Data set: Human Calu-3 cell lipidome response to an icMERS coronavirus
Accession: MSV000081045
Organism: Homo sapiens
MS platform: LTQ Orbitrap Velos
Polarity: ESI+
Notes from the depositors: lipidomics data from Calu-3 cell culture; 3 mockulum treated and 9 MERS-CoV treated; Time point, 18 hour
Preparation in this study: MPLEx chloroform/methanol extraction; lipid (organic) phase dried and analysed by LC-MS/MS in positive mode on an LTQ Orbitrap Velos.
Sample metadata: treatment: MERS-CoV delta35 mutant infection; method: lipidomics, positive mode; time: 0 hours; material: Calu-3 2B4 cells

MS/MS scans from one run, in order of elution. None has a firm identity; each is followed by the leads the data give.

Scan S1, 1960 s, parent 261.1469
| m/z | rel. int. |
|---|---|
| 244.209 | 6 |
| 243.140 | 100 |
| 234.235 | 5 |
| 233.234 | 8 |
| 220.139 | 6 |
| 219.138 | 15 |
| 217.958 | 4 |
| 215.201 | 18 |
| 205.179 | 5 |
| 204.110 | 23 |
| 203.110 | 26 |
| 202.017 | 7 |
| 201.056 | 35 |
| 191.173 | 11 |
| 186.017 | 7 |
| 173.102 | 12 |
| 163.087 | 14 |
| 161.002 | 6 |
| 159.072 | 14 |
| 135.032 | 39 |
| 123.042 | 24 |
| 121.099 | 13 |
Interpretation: Ion formula probably C16H21O3+. A better scan would help confirm this. Some main peaks are unassigned, so the spectrum may be mixed.

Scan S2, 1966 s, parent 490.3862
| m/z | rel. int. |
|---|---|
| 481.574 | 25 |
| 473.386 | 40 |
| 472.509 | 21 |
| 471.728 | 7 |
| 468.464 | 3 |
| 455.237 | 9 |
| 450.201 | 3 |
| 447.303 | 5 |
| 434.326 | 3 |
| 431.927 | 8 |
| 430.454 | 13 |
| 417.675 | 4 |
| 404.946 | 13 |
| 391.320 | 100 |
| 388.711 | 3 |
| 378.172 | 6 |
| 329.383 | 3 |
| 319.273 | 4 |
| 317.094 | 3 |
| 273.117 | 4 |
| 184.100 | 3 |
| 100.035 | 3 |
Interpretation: Ion formula probably C30H52NO4+. Confidence 0.84.
Ranked candidates: Hederagenin, CC1(C)CCC2(C(=O)O)CCC3(C)C(=CCC4C5(C)CCC(O)C(C)(CO)C5CCC43C)C2C1 as [M+NH4]+ (0.08) | Corosolic acid, CC1CCC2(C(=O)O)CCC3(C)C(=CCC4C5(C)CC(O)C(O)C(C)(C)C5CCC43C)C2C1C as [M+NH4]+ (0.04) | CC(C)(O)C1CCC(C)(C2CCC3(C)C2C(=NO)CC2C4(C)CCC(O)C(C)(C)C4CCC23C)O1 as [M+H]+ (0.03) | something else (0.85)
Assigned peaks: 391.320: C25H43O3+ loss of C5H9NO | 473.386: C30H51NO3+•

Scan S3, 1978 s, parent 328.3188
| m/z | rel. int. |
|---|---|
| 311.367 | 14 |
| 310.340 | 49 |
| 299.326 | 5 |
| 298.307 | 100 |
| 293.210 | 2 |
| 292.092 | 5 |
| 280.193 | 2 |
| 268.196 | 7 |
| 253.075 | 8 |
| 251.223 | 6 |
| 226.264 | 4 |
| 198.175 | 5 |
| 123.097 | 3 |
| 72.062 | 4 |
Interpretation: Ion formula probably C20H42NO2+.

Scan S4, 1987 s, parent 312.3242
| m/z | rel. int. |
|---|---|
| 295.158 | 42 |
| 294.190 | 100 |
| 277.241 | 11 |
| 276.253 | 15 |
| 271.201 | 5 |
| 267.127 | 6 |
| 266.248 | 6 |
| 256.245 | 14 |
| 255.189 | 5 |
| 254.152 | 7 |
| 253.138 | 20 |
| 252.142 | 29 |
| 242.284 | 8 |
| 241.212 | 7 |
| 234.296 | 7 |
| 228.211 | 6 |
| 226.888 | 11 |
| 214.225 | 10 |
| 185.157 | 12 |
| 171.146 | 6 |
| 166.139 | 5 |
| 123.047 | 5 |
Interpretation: Ion formula probably C20H42NO+. A better scan would help confirm this.

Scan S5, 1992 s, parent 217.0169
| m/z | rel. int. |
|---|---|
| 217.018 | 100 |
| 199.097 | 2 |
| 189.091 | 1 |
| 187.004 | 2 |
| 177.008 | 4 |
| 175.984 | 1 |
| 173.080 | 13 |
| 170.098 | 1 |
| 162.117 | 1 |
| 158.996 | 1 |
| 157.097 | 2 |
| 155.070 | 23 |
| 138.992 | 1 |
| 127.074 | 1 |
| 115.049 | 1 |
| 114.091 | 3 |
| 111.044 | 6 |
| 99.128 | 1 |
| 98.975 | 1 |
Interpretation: Small ions: 111.044 C6H7O2+. No formula scored well. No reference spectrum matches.

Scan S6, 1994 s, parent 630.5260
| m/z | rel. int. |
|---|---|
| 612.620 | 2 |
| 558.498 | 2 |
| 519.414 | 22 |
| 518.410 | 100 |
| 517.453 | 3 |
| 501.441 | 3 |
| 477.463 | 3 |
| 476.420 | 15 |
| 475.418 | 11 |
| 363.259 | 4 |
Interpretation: Reads as inorganic or metal-containing ion. A better scan would help confirm this. Confidence 0.78.

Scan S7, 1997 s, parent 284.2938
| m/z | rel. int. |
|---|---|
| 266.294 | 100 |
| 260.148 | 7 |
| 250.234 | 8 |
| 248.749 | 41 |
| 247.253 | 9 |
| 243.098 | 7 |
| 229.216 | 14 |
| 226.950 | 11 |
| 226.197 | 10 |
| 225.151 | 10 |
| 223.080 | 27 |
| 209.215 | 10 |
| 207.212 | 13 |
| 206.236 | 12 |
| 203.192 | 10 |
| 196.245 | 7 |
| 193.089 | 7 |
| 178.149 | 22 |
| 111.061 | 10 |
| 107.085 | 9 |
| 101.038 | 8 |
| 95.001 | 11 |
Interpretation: Ion formula probably C18H38NO+. Some main peaks are unassigned, so the spectrum may be mixed.

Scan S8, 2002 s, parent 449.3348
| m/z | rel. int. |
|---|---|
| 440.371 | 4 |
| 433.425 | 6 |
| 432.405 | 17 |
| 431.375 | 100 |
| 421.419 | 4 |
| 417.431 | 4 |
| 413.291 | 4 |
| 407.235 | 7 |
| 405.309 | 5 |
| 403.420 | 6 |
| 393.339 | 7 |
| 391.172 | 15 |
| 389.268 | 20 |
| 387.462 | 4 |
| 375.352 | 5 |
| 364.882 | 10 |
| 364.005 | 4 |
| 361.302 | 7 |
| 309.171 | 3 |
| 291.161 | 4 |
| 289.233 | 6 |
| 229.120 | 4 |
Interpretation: Ion formula probably C26H45N2O4+. A better scan would help confirm this. Some main peaks are unassigned, so the spectrum may be mixed.

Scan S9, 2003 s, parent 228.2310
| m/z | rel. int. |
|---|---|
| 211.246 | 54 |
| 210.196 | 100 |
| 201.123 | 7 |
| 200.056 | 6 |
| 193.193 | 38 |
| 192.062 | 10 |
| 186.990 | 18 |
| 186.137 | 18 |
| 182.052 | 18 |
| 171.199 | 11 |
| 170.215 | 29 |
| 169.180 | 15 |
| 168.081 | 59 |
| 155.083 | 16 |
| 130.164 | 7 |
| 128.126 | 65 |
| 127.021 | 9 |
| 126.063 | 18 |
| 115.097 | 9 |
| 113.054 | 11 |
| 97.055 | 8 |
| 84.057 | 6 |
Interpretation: Ion formula probably C14H30NO+. A better scan would help confirm this. Some main peaks are unassigned, so the spectrum may be mixed.

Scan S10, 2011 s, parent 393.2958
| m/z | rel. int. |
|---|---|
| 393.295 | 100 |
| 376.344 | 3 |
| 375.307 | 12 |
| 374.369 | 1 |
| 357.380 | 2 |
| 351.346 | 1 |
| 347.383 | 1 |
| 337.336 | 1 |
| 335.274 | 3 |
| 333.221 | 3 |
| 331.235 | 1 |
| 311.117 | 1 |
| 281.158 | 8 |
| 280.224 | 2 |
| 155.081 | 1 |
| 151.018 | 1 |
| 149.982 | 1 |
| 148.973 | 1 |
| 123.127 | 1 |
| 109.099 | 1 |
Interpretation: The ion is C22H42NaO4+. This ion alone may not settle the call.

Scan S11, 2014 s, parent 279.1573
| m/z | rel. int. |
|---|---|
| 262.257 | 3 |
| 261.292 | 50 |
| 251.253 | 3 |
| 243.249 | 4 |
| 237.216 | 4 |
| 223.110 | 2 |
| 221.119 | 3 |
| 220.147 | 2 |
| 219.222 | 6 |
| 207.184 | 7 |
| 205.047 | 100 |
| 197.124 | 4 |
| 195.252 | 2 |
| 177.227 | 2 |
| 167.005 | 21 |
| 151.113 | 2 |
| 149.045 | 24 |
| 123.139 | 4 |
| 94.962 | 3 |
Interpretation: The ion is C16H23O4+. A better scan would help confirm this. Some main peaks are unassigned, so the spectrum may be mixed.

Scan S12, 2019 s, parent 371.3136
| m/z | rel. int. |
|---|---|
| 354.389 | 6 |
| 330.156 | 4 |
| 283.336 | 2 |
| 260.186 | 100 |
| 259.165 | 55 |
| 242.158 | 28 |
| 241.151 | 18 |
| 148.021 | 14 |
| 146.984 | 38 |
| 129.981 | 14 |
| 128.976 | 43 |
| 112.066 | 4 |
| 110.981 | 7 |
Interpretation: The ion is C22H43O4+. A better scan would help confirm this. Some main peaks are unassigned, so the spectrum may be mixed.

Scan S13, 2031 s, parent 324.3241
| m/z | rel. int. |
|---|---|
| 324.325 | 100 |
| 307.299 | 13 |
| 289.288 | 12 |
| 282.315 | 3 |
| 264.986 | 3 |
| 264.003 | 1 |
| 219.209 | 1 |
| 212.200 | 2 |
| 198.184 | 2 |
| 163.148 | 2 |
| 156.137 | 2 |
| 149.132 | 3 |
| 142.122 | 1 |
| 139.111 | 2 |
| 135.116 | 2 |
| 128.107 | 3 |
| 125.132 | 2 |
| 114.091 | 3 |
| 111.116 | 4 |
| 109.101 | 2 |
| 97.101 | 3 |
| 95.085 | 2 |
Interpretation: C21H42NO+; most likely C21H41NO as [M+H]+. No structure assigned. Confidence 0.92.
Assigned peaks: 95.085: C7H11+ | 97.101: C7H13+ | 109.101: C8H13+ | 111.116: C8H15+ | 114.091: C6H12NO+ | 125.132: C9H17+ | 128.107: C7H14NO+ | 135.116: C10H15+ | 139.111: C9H15O+ | 142.122: C8H16NO+ | 149.132: C11H17+ | 156.137: C9H18NO+ | 163.148: C12H19+ | 198.184: C12H24NO+ | 212.200: C13H26NO+ | 282.315: C19H40N+ loss of C2H2O | 289.288: C21H37+ loss of H2O + NH3 | 307.299: C21H39O+ loss of NH3 | 324.325: C21H42NO+ precursor

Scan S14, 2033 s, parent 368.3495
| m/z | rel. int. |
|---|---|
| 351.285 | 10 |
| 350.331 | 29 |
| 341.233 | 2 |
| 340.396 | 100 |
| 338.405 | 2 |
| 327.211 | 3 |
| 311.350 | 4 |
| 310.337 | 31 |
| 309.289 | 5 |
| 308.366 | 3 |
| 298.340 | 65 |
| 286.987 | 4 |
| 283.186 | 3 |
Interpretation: The ion is C23H46NO2+. A better scan would help confirm this. Some main peaks are unassigned, so the spectrum may be mixed.

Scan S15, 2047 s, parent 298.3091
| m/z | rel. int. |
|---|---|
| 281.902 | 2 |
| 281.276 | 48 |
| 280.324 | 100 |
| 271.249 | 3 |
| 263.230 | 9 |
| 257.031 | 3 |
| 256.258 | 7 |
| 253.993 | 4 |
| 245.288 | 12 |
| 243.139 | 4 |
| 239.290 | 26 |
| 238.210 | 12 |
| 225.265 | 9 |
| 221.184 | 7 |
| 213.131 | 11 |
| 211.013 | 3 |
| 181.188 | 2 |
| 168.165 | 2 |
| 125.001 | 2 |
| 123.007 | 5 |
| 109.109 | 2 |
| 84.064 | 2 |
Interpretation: Ion formula probably C19H40NO+. Some main peaks are unassigned, so the spectrum may be mixed.

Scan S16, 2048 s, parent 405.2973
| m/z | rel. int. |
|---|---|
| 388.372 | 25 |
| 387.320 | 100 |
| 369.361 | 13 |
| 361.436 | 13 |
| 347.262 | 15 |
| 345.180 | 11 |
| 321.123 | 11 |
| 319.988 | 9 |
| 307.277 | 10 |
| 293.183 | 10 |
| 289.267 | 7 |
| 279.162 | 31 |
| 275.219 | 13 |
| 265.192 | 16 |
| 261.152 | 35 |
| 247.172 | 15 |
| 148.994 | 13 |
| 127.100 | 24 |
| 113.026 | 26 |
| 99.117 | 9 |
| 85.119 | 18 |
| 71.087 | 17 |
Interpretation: Ion formula probably C25H41O4+. A better scan would help confirm this. Some main peaks are unassigned, so the spectrum may be mixed.

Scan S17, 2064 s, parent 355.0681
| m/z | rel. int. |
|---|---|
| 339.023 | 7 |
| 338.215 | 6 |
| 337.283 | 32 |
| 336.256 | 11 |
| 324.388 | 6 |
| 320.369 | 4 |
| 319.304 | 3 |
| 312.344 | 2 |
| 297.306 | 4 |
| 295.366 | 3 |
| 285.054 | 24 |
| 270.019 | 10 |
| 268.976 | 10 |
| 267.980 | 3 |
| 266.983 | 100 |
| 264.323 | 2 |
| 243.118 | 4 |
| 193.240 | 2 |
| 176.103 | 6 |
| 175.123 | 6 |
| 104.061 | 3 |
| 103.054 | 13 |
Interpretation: Reads as siloxane background ion. A better scan would help confirm this. Confidence 0.93.

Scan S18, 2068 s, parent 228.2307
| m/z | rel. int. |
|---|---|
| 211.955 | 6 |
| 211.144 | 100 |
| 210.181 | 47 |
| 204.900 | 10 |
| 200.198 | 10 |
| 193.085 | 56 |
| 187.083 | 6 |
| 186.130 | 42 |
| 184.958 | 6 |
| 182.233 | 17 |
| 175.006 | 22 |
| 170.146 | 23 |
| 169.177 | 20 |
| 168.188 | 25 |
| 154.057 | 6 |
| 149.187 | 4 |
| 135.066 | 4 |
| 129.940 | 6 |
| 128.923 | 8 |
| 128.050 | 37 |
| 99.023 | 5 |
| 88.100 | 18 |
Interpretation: Ion formula probably C14H30NO+. Some main peaks are unassigned, so the spectrum may be mixed.

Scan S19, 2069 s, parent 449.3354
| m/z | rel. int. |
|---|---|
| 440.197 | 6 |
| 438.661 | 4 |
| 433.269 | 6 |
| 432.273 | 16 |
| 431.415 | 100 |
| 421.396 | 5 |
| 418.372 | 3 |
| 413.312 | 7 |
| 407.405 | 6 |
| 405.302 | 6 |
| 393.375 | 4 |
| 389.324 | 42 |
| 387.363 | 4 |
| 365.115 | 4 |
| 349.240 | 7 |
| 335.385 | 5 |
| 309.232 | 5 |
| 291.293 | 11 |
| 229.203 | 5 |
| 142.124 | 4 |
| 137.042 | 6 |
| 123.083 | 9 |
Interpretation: Ion formula probably C26H45N2O4+. A better scan would help confirm this. Some main peaks are unassigned, so the spectrum may be mixed.

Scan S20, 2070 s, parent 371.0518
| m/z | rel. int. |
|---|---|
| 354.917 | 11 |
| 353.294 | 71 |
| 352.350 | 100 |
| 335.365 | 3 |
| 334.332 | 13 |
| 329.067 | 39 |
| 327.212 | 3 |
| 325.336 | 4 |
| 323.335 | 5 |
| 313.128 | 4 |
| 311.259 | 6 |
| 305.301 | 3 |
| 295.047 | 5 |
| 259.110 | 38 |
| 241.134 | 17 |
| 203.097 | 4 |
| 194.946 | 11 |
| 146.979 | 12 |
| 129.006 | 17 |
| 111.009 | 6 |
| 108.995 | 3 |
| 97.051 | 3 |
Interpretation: Reads as metal adduct ion. A better scan would help confirm this. Confidence 0.76.

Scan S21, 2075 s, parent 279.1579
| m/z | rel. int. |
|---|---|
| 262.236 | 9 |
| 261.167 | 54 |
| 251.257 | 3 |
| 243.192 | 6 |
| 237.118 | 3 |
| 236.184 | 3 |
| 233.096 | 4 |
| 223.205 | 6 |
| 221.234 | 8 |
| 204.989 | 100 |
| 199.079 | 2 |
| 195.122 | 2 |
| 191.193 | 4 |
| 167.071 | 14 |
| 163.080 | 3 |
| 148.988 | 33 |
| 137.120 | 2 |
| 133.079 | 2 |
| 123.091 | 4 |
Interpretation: The ion is C16H23O4+. A better scan would help confirm this. Some main peaks are unassigned, so the spectrum may be mixed.

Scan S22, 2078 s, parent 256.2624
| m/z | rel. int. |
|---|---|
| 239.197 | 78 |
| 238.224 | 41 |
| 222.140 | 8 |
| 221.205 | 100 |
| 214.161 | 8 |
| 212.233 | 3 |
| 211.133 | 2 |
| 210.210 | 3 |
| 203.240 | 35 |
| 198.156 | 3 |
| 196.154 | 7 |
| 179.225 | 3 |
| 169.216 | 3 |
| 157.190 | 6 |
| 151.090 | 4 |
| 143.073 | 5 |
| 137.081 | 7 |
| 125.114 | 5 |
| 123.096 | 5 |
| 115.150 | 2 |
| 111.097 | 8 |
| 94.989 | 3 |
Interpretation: Ion formula probably C16H34NO+. A better scan would help confirm this. Some main peaks are unassigned, so the spectrum may be mixed.
